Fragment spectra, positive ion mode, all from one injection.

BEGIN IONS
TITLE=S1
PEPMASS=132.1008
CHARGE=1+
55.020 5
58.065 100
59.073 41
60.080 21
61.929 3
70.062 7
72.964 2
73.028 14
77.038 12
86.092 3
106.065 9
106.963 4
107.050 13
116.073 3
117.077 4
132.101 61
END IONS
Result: Ion C6H14NO2+, likely [M+H]+ of C6H13NO2; structure open. Retention 7 s.
Peak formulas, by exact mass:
58.065: C3H8N+ loss of C3H6O2
60.080: C3H10N+ loss of C3H4O2
73.028: C3H5O2+ loss of C3H9N
132.101: C6H14NO2+ precursor
Structure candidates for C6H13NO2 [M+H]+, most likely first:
Beta-alanine betaine, C[N+](C)(C)CCC(=O)[O-] 0.55
other 0.45

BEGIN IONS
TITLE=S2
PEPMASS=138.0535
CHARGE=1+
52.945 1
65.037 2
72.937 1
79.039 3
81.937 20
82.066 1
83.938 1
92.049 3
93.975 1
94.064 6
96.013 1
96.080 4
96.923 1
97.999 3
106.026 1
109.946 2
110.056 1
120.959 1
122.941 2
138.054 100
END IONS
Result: Ion formula C7H8NO2+; adduct and structure open. A better scan would help confirm this. Retention 8 s.

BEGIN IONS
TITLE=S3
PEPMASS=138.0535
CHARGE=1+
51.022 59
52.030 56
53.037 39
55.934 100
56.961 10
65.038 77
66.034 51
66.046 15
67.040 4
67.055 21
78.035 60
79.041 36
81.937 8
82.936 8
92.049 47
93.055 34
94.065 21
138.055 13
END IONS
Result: Ion formula C7H8NO2+; adduct and structure open. Retention 8 s.
Peak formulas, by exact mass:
51.022: C4H3+ loss of C3H5NO2
65.038: C5H5+ loss of C2H3NO2
66.034: C4H4N+ loss of C3H4O2
67.055: C5H7+ loss of C2HNO2
78.035: C5H4N+ loss of C2H4O2
92.049: C6H6N+ loss of CH2O2
94.065: C6H8N+ loss of CO2
138.055: C7H8NO2+ precursor

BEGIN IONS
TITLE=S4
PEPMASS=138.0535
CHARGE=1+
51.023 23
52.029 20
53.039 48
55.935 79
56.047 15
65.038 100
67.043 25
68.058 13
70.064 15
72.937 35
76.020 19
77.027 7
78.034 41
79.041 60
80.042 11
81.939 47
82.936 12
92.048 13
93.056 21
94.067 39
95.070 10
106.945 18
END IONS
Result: Ion formula C7H8NO2+; adduct and structure open. Retention 10 s.

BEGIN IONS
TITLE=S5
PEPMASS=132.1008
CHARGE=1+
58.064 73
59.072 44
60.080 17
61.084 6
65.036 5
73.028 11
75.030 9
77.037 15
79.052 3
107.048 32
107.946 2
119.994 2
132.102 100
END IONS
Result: Ion C6H14NO2+, likely [M+H]+ of C6H13NO2; structure open. Retention 11 s.
Peak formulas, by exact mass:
58.064: C3H8N+ loss of C3H6O2
60.080: C3H10N+ loss of C3H4O2
73.028: C3H5O2+ loss of C3H9N
132.102: C6H14NO2+ precursor
Structure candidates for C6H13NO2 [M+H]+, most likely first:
Beta-alanine betaine, C[N+](C)(C)CCC(=O)[O-] 0.55
other 0.45

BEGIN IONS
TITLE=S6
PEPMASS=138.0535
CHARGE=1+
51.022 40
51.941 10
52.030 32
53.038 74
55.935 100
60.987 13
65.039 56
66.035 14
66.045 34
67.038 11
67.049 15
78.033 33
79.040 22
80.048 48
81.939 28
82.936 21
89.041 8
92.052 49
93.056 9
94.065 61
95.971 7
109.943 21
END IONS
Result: Ion formula C7H8NO2+; adduct and structure open. Retention 12 s.
Peak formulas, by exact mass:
51.022: C4H3+ loss of C3H5NO2
53.038: C4H5+ loss of C3H3NO2
65.039: C5H5+ loss of C2H3NO2
66.035: C4H4N+ loss of C3H4O2
78.033: C5H4N+ loss of C2H4O2
94.065: C6H8N+ loss of CO2

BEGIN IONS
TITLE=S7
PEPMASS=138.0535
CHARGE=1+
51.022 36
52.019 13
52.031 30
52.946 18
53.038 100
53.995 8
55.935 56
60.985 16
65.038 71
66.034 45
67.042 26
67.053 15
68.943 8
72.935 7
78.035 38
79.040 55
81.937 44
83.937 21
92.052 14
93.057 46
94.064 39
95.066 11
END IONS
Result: Tentative composition C7H8NO2+. Class: Pyridines and derivatives. Retention 14 s.
Peak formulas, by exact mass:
51.022: C4H3+ loss of C3H5NO2
52.019: C3H2N+ loss of C4H6O2
53.038: C4H5+ loss of C3H3NO2
65.038: C5H5+ loss of C2H3NO2
66.034: C4H4N+ loss of C3H4O2
67.053: C5H7+ loss of C2HNO2
78.035: C5H4N+ loss of C2H4O2
94.064: C6H8N+ loss of CO2

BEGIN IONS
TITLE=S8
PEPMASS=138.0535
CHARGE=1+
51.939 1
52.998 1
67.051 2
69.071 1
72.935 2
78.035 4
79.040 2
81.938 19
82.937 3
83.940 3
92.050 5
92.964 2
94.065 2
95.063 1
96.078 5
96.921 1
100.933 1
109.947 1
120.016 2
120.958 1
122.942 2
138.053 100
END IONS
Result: Ion formula C7H8NO2+; adduct and structure open. A better scan would help confirm this. Retention 16 s.

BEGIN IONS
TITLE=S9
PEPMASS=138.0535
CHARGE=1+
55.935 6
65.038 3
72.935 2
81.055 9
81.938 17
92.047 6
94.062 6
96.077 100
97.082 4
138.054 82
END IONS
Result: Ion formula C7H8NO2+; adduct and structure open. A better scan would help confirm this. Much of the strong signal is not assigned to this ion. Retention 18 s.

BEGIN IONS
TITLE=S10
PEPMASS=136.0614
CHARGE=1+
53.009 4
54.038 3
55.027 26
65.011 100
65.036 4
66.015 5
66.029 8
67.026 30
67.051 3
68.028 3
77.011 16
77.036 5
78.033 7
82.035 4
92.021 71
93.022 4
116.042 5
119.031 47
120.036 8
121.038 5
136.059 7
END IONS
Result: Ion formula C5H6N5+; adduct and structure open. A better scan would help confirm this. Much of the strong signal is not assigned to this ion. Retention 23 s.

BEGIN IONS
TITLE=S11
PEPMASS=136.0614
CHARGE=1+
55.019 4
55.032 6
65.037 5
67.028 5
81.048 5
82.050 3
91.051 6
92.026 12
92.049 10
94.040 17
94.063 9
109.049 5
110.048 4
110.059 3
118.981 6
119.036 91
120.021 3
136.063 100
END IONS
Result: Neutral losses: NH3 to 119.036. Ranked ion formulas (unconfirmed): C5H6N5+ (score 0.96, explains 45%). Top candidate: [M+H]+ of C5H5N5. Under C5H6N5+: peaks explained: 119.036 C5H3N4+, 109.049 C4H5N4+, 94.040 C4H4N3+, 67.028 C3H3N2+. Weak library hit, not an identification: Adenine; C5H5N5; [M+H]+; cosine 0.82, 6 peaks. Retention 24 s.

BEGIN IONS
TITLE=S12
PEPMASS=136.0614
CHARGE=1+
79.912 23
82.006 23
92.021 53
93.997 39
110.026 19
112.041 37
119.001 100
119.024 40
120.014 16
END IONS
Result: Tentative composition C5H6N5+. Retention 26 s.

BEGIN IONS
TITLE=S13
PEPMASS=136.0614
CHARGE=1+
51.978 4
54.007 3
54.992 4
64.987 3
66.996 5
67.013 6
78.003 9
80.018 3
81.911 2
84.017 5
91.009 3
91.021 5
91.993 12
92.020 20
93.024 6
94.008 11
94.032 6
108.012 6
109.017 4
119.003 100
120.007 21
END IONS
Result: Ion formula C5H6N5+; adduct and structure open. A better scan would help confirm this. Much of the strong signal is not assigned to this ion. Retention 26 s.

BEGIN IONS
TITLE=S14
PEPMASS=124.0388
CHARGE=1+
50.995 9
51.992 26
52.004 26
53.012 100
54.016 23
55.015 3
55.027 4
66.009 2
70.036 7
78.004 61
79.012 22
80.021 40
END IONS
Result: Ion formula C6H6NO2+; adduct and structure open. A better scan would help confirm this. Much of the strong signal is not assigned to this ion. Retention 26 s.

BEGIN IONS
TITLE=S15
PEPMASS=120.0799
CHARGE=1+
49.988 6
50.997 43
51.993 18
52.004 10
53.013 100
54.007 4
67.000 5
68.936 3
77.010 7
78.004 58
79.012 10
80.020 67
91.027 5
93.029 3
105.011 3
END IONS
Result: Tentative composition C8H10N+. A better scan would help confirm this. Much of the strong signal is not assigned to this ion. Retention 26 s.

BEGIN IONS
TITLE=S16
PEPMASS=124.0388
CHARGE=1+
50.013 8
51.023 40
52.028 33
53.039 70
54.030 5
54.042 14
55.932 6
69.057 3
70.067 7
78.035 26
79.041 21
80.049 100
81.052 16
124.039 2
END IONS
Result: Likely nicotinic acid, O=C(O)c1cccnc1 (C6H5NO2, [M+H]+). Class: Pyridines and derivatives. A better scan would help confirm this. Retention 27 s.
Peak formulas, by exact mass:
51.023: C4H3+ loss of C2H3NO2
53.039: C4H5+ loss of C2HNO2
80.049: C5H6N+ loss of CO2
124.039: C6H6NO2+ precursor
Structure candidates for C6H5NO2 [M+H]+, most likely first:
nicotinic acid, O=C(O)c1cccnc1 0.79
other 0.21

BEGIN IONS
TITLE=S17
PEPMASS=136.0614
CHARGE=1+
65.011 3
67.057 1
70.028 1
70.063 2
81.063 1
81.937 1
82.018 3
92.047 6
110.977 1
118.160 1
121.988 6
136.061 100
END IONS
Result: Tentative composition C5H6N5+. Retention 29 s.

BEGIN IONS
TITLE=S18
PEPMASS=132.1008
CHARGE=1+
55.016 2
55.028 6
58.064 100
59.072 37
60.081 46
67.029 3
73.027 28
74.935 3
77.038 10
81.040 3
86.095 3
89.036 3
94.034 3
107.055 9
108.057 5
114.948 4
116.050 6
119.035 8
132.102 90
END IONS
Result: Ion formula C6H14NO2+; adduct and structure open. A better scan would help confirm this. Retention 29 s.
Peak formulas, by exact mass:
58.064: C3H8N+ loss of C3H6O2
60.081: C3H10N+ loss of C3H4O2
73.027: C3H5O2+ loss of C3H9N
132.102: C6H14NO2+ precursor
Structure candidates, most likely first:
(2-hydroxy-3-oxopropyl)-trimethylazanium, C[N+](C)(C)CC(O)C=O as [M]+ 0.16
Beta-alanine betaine, C[N+](C)(C)CCC(=O)[O-] as [M+H]+ 0.07
other 0.77

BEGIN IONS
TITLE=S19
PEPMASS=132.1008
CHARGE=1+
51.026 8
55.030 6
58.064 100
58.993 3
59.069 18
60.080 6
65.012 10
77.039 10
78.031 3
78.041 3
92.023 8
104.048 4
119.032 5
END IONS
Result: Ion formula C6H14NO2+; adduct and structure open. A better scan would help confirm this. Retention 29 s.
Peak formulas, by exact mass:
58.064: C3H8N+ loss of C3H6O2
60.080: C3H10N+ loss of C3H4O2
Structure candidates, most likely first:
(2-hydroxy-3-oxopropyl)-trimethylazanium, C[N+](C)(C)CC(O)C=O as [M]+ 0.16
Beta-alanine betaine, C[N+](C)(C)CCC(=O)[O-] as [M+H]+ 0.07
other 0.77

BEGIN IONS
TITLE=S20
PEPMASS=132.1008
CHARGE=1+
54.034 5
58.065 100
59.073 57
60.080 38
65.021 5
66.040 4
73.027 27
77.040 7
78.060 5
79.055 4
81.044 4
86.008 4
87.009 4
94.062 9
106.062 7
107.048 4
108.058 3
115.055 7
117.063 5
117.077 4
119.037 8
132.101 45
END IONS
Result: Ion C6H14NO2+, likely [M+H]+ of C6H13NO2; structure open. Retention 30 s.
Peak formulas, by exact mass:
54.034: C3H4N+ loss of C3H10O2
58.065: C3H8N+ loss of C3H6O2
60.080: C3H10N+ loss of C3H4O2
73.027: C3H5O2+ loss of C3H9N
79.055: C6H7+ loss of 2 H2O + NH3
132.101: C6H14NO2+ precursor
Structure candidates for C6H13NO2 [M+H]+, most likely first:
Beta-alanine betaine, C[N+](C)(C)CCC(=O)[O-] 0.54
other 0.46

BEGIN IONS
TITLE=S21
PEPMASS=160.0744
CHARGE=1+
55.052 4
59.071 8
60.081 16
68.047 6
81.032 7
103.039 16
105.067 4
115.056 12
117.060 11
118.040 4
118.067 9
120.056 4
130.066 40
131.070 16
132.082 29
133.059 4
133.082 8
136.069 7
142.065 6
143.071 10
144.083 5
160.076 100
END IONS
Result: Ion formula C10H10NO+; adduct and structure open. Retention 31 s.

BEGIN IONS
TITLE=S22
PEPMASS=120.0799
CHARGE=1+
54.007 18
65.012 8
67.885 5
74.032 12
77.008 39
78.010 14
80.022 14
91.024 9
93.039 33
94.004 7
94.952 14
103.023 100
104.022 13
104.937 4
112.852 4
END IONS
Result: Tentative composition C8H10N+. A better scan would help confirm this. Retention 32 s.

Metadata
Source: Antarctic bacteria
Mass spectrometer: Agilent QTOF
Study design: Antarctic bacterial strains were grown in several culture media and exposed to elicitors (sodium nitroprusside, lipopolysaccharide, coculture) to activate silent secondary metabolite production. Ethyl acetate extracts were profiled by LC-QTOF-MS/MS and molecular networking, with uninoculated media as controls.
Treatment: untreated control
Medium: R2YE
Dataset: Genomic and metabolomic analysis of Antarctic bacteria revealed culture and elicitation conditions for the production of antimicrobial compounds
